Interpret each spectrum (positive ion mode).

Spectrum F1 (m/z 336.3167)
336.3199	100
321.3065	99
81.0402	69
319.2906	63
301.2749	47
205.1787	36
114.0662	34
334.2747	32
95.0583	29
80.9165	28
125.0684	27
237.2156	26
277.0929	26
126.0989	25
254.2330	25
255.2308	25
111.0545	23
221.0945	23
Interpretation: Fragments with one fitting formula: 114.0662 C4H8N3O+, 111.0545 C5H7N2O+. No formula scored well. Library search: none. It comes off at 7.8 min.

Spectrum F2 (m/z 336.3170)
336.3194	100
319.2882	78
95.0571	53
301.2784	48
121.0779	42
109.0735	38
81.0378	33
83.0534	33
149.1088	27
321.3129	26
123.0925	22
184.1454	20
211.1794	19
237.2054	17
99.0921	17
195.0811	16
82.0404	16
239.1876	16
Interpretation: Mass differences fit NH3 to 319.2882, H2O + NH3 to 301.2784. Fragments with one fitting formula: 123.0925 C7H11N2+, 99.0921 C5H11N2+. No formula scored well. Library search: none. It comes off at 7.8 min.

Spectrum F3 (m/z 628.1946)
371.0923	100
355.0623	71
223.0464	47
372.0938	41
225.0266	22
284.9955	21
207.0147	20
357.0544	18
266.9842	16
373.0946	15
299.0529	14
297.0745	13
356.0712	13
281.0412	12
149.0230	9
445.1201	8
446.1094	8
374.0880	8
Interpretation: Ranked ion formulas (unconfirmed): C30H36ClNNaO10+ (100% of fragment height). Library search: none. It comes off at 8.0 min.

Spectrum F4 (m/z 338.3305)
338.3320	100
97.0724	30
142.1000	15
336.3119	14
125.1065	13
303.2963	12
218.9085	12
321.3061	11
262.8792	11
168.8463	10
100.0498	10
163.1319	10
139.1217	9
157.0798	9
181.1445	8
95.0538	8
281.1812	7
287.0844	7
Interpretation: Fragments with one fitting formula: 125.1065 C7H13N2+, 100.0498 C3H6N3O+. No formula scored well. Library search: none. It comes off at 7.9 min.

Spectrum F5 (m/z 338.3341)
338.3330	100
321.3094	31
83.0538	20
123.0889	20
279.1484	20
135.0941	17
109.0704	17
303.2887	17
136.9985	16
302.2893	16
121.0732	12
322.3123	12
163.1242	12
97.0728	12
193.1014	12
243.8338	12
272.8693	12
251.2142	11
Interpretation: No formula scored well. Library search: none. It comes off at 7.9 min.

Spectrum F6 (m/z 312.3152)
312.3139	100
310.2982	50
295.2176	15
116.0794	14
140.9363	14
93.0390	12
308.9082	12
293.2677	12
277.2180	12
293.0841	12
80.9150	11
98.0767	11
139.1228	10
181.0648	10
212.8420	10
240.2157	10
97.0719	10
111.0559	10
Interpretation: Fragments with one fitting formula: 111.0559 C5H7N2O+. No formula scored well. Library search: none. It comes off at 7.7 min.

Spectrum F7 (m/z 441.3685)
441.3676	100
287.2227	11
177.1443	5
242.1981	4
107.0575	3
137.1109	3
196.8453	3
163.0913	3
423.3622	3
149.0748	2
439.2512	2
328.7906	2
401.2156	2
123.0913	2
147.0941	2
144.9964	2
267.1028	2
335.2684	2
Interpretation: Fragments with one fitting formula: 123.0913 C7H11N2+. No formula scored well. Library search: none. It comes off at 7.9 min.

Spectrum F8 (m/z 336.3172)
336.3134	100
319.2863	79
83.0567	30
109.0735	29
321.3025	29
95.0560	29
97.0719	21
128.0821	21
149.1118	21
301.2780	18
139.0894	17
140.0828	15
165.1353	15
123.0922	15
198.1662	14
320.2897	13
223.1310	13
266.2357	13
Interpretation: Mass differences fit H2O + NH3 to 301.2780. Fragments with one fitting formula: 123.0922 C7H11N2+. No formula scored well. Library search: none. It comes off at 7.8 min.

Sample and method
MS platform: maXis
Sample: run type: blank
Study: 20200205 FecalKit LCMS Evaluation
Repository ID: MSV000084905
